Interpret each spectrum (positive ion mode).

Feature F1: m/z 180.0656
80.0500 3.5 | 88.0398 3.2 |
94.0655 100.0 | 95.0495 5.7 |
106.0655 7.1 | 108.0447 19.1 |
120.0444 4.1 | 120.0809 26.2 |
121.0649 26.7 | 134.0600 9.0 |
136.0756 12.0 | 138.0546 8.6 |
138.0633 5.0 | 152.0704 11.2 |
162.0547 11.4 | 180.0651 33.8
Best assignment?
C9H9NO3, seen as [M+H]+; assigned to 4-Acetamidobenzoic acid, CC(=O)Nc1ccc(C(=O)O)cc1. Class: Benzene and substituted derivatives. This scan alone may not settle the call. Estimated probability 0.93. It comes off at 8.5 min.
Ranked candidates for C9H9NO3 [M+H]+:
  4-Acetamidobenzoic acid, CC(=O)Nc1ccc(C(=O)O)cc1 0.93
  not listed 0.07
Peaks:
  94.0655 C6H8N+
  95.0495 C6H7O+
  106.0655 C7H8N+
  108.0447 C6H6NO+
  120.0444 C7H6NO+
  121.0649 C8H9O+
  134.0600 C8H8NO+
  136.0756 C8H10NO+
  138.0546 C7H8NO2+
  152.0704 C8H10NO2+
  162.0547 C9H8NO2+
  180.0651 C9H10NO3+ (precursor)

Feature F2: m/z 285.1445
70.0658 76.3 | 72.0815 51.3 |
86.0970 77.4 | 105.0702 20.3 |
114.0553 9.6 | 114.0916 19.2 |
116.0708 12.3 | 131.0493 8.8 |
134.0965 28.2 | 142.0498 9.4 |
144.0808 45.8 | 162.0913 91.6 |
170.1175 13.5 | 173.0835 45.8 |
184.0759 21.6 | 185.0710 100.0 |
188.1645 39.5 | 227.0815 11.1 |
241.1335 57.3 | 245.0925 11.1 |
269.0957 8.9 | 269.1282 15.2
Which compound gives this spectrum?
Best ion formula, uncertain: C13H21N2O5+. Estimated probability 0.60. It comes off at 8.8 min.
Peaks:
  70.0658 C4H8N+
  72.0815 C4H10N+
  86.0970 C5H12N+
  105.0702 C8H9+
  114.0553 C5H8NO2+
  114.0916 C6H12NO+
  116.0708 C5H10NO2+
  131.0493 C9H7O+
  134.0965 C9H12N+
  142.0498 C6H8NO3+
  144.0808 C10H10N+
  162.0913 C10H12NO+
  170.1175 C9H16NO2+
  173.0835 C11H11NO+•
  184.0759 C12H10NO+
  185.0710 C11H9N2O+

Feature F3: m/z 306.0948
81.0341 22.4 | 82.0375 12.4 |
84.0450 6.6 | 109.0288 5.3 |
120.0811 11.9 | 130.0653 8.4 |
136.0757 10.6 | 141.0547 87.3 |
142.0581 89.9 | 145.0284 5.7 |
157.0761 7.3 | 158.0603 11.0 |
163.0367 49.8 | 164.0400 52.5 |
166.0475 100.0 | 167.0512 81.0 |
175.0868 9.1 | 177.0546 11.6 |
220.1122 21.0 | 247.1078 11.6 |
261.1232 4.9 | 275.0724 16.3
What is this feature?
Best ion formula, uncertain: C13H17NNaO6+. This ion alone may not settle the call. Estimated probability 0.89. It comes off at 8.7 min.
Peaks:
  81.0341 C5H5O+
  84.0450 C4H6NO+
  109.0288 C6H5O2+
  120.0811 C8H10N+
  130.0653 C9H8N+
  136.0757 C8H10NO+
  141.0547 C7H9O3+
  145.0284 C9H5O2+
  158.0603 C10H8NO+
  163.0367 C7H8NaO3+
  166.0475 C6H9NNaO3+
  177.0546 C10H9O3+

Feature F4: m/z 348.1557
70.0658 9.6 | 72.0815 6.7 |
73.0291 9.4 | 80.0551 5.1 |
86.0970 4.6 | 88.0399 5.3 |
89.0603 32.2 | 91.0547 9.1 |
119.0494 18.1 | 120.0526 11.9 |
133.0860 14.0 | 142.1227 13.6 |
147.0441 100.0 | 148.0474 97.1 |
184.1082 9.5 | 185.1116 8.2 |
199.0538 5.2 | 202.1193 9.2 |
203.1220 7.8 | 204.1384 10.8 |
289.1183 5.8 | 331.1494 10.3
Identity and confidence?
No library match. No confident formula. Small ions: 142.1227 C8H16NO+, 133.0860 C6H13O3+, 91.0547 C7H7+, 89.0603 C4H9O2+, 88.0399 C3H6NO2+. It comes off at 8.5 min.

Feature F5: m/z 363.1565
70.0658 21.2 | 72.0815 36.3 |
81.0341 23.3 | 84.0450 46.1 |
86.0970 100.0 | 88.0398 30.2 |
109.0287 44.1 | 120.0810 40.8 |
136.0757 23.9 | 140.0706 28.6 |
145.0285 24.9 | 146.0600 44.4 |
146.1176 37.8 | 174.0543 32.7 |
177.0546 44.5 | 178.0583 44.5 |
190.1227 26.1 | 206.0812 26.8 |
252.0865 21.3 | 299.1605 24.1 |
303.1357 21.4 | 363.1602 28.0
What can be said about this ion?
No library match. No confident formula. Neutral losses: C2H4O2 to 303.1357. Small ions: 146.1176 C7H16NO2+, 146.0600 C9H8NO+, 140.0706 C7H10NO2+, 136.0757 C8H10NO+, 120.0810 C8H10N+, 109.0287 C6H5O2+, 88.0398 C3H6NO2+, 86.0970 C5H12N+, 84.0450 C4H6NO+, 81.0341 C5H5O+. It comes off at 8.9 min.

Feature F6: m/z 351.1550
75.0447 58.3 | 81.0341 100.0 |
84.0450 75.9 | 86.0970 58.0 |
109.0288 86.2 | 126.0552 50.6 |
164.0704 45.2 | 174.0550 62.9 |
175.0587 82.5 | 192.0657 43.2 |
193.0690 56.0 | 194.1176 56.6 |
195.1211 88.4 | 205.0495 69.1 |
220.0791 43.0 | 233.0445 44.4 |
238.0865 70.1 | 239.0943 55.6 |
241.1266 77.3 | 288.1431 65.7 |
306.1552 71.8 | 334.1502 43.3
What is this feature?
Best ion formula, uncertain: C17H23N2O6+. Estimated probability 0.69. It comes off at 9.0 min.
Peaks:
  75.0447 C3H7O2+
  81.0341 C5H5O+
  84.0450 C4H6NO+
  86.0970 C5H12N+
  109.0288 C6H5O2+
  126.0552 C6H8NO2+
  164.0704 C9H10NO2+
  174.0550 C10H8NO2+
  192.0657 C10H10NO3+
  194.1176 C11H16NO2+
  205.0495 C11H9O4+
  233.0445 C12H9O5+
  238.0865 C15H12NO2+
  239.0943 C15H13NO2+•

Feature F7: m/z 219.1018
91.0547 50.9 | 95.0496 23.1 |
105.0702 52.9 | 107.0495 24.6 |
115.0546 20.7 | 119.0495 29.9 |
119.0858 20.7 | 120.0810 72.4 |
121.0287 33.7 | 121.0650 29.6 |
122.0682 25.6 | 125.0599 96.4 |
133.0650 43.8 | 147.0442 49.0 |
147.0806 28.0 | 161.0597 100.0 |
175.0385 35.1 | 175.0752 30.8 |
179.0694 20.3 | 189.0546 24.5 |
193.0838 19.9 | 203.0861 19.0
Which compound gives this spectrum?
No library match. No confident formula. Small ions: 125.0599 C7H9O2+, 121.0650 C8H9O+, 119.0858 C9H11+, 115.0546 C9H7+, 107.0495 C7H7O+, 105.0702 C8H9+, 95.0496 C6H7O+, 91.0547 C7H7+. It comes off at 8.8 min.

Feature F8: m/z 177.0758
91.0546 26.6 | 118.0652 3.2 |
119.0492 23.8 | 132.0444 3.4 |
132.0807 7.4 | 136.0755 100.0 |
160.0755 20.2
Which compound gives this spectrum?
Best ion formula, uncertain: C7H13O5+. Some main peaks are unassigned, so the spectrum may be mixed. It comes off at 8.5 min.

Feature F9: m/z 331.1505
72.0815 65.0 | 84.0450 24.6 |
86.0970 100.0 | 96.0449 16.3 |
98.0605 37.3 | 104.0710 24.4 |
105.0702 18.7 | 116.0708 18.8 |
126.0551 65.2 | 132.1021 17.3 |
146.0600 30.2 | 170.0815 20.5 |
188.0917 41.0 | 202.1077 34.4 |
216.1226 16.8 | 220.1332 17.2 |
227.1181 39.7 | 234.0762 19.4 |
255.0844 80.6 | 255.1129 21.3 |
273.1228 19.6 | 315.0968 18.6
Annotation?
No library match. No confident formula. Neutral losses: C5H7NO3 to 202.1077. Small ions: 170.0815 C8H12NO3+, 132.1021 C6H14NO2+, 126.0551 C6H8NO2+, 116.0708 C5H10NO2+, 105.0702 C8H9+, 104.0710 C4H10NO2+, 98.0605 C5H8NO+, 96.0449 C5H6NO+, 86.0970 C5H12N+, 84.0450 C4H6NO+. It comes off at 8.8 min.

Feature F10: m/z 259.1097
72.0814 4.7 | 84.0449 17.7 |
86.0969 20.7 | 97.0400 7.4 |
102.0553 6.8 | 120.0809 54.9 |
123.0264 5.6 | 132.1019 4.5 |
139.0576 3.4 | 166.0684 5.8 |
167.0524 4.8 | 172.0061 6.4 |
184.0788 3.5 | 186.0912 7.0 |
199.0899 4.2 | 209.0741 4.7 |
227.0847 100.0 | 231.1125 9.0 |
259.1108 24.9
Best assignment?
Tentatively COC(=O)CCCCC1SCC2NC(=O)NC21 or a related isomer (C11H18N2O3S, [M+H]+). Estimated probability 0.54. It comes off at 9.0 min.
Peaks:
  72.0814 C4H10N+
  84.0449 C4H6NO+
  86.0969 C5H12N+
  97.0400 C4H5N2O+
  102.0553 C4H8NO2+
  120.0809 C8H10N+
  123.0264 C7H7S+
  132.1019 C6H14NO2+
  166.0684 C9H12NS+
  167.0524 C9H11OS+
  172.0061 C6H6NO3S+
  199.0899 C9H15N2OS+
  209.0741 C10H13N2OS+
  227.0847 C10H15N2O2S+
  259.1108 C11H19N2O3S+ (precursor)

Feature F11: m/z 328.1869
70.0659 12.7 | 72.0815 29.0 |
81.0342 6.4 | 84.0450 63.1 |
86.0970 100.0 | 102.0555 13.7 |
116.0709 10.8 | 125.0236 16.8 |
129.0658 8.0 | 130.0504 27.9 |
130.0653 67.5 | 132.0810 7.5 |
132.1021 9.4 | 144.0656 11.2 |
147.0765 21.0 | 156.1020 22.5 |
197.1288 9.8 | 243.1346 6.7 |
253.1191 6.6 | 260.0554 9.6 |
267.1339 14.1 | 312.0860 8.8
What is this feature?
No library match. Tentative formulas, best first: C15H26N3O5+ (score 0.59, explains 83%). The first would be C15H25N3O5 as [M+H]+. If C15H26N3O5+: peaks explained: 267.1339 C13H19N2O4+, 253.1191 C12H17N2O4+, 243.1346 C11H19N2O4+, 197.1288 C10H17N2O2+, 156.1020 C8H14NO2+, 147.0765 C5H11N2O3+, 144.0656 C6H10NO3+, 132.1021 C6H14NO2+, 132.0810 C9H10N+, 130.0653 C9H8N+, 130.0504 C5H8NO3+, 129.0658 C5H9N2O2+, 125.0236 C6H5O3+, 116.0709 C5H10NO2+, 102.0555 C4H8NO2+, 86.0970 C5H12N+, 84.0450 C4H6NO+, 81.0342 C5H5O+, 72.0815 C4H10N+, 70.0659 C4H8N+. It comes off at 8.8 min.

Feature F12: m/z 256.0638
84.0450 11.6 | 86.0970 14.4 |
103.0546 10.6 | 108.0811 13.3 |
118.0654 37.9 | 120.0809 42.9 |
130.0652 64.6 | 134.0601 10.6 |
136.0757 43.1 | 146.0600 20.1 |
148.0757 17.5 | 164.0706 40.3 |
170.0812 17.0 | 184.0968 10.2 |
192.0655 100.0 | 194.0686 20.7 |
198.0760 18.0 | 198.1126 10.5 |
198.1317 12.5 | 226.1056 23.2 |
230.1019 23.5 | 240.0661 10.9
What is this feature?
Ion C11H14NO4S+, likely [M+H]+ of C11H13NO4S; structure open. Estimated probability 0.75. It comes off at 8.5 min.
Peaks:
  84.0450 C4H6NO+
  103.0546 C8H7+
  108.0811 C7H10N+
  118.0654 C8H8N+
  120.0809 C8H10N+
  130.0652 C9H8N+
  134.0601 C8H8NO+
  136.0757 C8H10NO+
  146.0600 C9H8NO+
  148.0757 C9H10NO+
  164.0706 C9H10NO2+
  170.0812 C8H12NO3+
  184.0968 C9H14NO3+
  192.0655 C10H10NO3+
  198.0760 C9H12NO4+

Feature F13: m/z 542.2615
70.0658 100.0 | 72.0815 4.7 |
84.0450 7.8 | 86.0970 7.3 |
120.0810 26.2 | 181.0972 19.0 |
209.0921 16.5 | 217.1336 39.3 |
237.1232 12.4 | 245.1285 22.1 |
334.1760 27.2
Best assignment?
Best ion formula, uncertain: C27H36N5O7+. Estimated probability 0.73. It comes off at 8.9 min.
Peaks:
  70.0658 C4H8N+
  72.0815 C4H10N+
  84.0450 C4H6NO+
  86.0970 C5H12N+
  120.0810 C8H10N+
  181.0972 C9H13N2O2+
  209.0921 C10H13N2O3+
  217.1336 C13H17N2O+
  237.1232 C12H17N2O3+
  245.1285 C14H17N2O2+
  334.1760 C17H24N3O4+

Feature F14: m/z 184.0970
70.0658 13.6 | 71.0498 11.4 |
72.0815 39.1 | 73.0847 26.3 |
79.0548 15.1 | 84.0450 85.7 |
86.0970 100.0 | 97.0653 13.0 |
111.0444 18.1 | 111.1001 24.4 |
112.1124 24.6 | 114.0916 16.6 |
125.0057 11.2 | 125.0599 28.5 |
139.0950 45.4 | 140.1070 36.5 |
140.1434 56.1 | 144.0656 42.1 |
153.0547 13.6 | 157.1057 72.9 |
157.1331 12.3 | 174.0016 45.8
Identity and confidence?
Ion C9H14NO3+, likely [M+H]+ of C9H13NO3; structure open. Estimated probability 0.87. It comes off at 9.0 min.
Peaks:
  70.0658 C4H8N+
  71.0498 C4H7O+
  72.0815 C4H10N+
  79.0548 C6H7+
  84.0450 C4H6NO+
  86.0970 C5H12N+
  97.0653 C6H9O+
  111.0444 C6H7O2+
  112.1124 C7H14N+
  114.0916 C6H12NO+
  125.0599 C7H9O2+
  140.1070 C8H14NO+
  144.0656 C6H10NO3+
  153.0547 C8H9O3+

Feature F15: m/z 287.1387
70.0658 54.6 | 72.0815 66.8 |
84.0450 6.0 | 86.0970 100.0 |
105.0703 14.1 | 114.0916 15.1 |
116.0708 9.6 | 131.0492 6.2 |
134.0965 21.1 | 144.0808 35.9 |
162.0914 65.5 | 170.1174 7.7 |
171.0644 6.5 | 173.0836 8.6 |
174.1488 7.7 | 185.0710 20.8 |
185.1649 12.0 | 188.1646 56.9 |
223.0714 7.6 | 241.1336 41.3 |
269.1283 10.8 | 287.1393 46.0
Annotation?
Best ion formula, uncertain: C16H19N2O3+. Estimated probability 0.72. It comes off at 8.8 min.
Peaks:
  70.0658 C4H8N+
  72.0815 C4H10N+
  84.0450 C4H6NO+
  86.0970 C5H12N+
  105.0703 C8H9+
  114.0916 C6H12NO+
  116.0708 C5H10NO2+
  131.0492 C9H7O+
  134.0965 C9H12N+
  144.0808 C10H10N+
  162.0914 C10H12NO+
  185.0710 C11H9N2O+
  241.1336 C15H17N2O+
  269.1283 C16H17N2O2+
  287.1393 C16H19N2O3+ (precursor)

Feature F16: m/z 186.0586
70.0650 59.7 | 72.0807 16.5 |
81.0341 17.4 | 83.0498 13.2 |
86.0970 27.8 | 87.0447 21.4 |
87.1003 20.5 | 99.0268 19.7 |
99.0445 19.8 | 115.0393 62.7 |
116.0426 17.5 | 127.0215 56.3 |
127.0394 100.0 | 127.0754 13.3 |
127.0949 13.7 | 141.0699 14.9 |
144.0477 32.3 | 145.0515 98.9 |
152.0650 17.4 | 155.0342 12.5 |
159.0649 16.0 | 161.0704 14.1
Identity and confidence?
Best ion formula, uncertain: C8H12NO2S+. This scan alone may not settle the call. Some main peaks are unassigned, so the spectrum may be mixed. It comes off at 8.8 min.

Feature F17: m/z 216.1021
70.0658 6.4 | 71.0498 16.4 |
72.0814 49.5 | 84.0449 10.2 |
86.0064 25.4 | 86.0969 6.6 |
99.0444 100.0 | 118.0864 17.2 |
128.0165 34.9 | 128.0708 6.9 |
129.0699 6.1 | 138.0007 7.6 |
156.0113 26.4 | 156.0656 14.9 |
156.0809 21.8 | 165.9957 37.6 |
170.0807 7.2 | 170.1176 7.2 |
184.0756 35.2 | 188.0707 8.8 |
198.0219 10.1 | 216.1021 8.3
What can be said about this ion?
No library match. No confident formula. Neutral losses: CH4O to 184.0756, C2H4O2 to 156.0809. Small ions: 156.0809 C11H10N+, 129.0699 C10H9+, 84.0449 C4H6NO+, 71.0498 C4H7O+. It comes off at 8.5 min.

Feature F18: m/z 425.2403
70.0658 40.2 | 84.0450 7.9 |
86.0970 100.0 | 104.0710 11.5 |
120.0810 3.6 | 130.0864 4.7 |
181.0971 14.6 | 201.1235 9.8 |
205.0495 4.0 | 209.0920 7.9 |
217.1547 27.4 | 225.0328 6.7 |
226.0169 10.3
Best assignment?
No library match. No confident formula. Small ions: 104.0710 C4H10NO2+, 86.0970 C5H12N+, 84.0450 C4H6NO+. It comes off at 8.7 min.

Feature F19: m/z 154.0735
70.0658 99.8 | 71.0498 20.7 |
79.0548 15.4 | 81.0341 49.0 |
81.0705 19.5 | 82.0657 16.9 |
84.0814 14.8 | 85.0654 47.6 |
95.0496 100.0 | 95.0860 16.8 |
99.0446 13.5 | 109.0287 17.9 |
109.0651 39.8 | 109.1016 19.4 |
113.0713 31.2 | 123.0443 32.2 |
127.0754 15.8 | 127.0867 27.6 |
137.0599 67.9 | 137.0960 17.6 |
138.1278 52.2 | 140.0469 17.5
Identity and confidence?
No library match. No confident formula. Small ions: 123.0443 C7H7O2+, 113.0713 C5H9N2O+, 109.0651 C7H9O+, 109.0287 C6H5O2+, 99.0446 C5H7O2+, 95.0496 C6H7O+, 85.0654 C5H9O+, 84.0814 C5H10N+, 82.0657 C5H8N+, 81.0705 C6H9+, 81.0341 C5H5O+, 79.0548 C6H7+. It comes off at 8.7 min.

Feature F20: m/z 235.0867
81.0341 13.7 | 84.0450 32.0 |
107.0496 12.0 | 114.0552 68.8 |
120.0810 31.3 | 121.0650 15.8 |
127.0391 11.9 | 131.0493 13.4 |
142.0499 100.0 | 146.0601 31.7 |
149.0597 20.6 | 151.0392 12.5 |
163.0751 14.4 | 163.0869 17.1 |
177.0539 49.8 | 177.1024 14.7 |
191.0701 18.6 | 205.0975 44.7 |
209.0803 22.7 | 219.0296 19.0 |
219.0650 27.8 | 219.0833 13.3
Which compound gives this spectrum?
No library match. No confident formula. Small ions: 142.0499 C6H8NO3+, 121.0650 C8H9O+, 114.0552 C5H8NO2+, 84.0450 C4H6NO+, 81.0341 C5H5O+. It comes off at 8.7 min.

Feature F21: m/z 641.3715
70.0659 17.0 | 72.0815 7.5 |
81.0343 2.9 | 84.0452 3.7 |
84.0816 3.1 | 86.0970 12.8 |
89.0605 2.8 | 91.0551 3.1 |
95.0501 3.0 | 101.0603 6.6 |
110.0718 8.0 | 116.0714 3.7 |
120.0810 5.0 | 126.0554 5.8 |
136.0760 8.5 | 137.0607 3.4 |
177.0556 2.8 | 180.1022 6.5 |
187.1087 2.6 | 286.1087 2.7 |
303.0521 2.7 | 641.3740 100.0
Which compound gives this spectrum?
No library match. No confident formula. Small ions: 136.0760 C8H10NO+, 126.0554 C6H8NO2+, 120.0810 C8H10N+, 110.0718 C5H8N3+, 101.0603 C5H9O2+, 86.0970 C5H12N+. It comes off at 8.9 min.

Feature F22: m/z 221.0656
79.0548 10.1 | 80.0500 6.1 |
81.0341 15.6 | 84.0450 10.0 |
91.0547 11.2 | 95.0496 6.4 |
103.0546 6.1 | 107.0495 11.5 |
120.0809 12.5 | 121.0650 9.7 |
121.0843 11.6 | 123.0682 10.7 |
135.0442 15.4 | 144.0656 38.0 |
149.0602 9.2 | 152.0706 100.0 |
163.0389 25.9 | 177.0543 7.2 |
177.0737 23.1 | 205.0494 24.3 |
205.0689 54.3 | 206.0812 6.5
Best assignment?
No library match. No confident formula. Small ions: 152.0706 C8H10NO2+, 144.0656 C6H10NO3+, 84.0450 C4H6NO+, 81.0341 C5H5O+, 80.0500 C5H6N+, 79.0548 C6H7+. It comes off at 8.5 min.

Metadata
MS platform: Q Exactive
Run details: extract: methanol; run type: medium control
Title: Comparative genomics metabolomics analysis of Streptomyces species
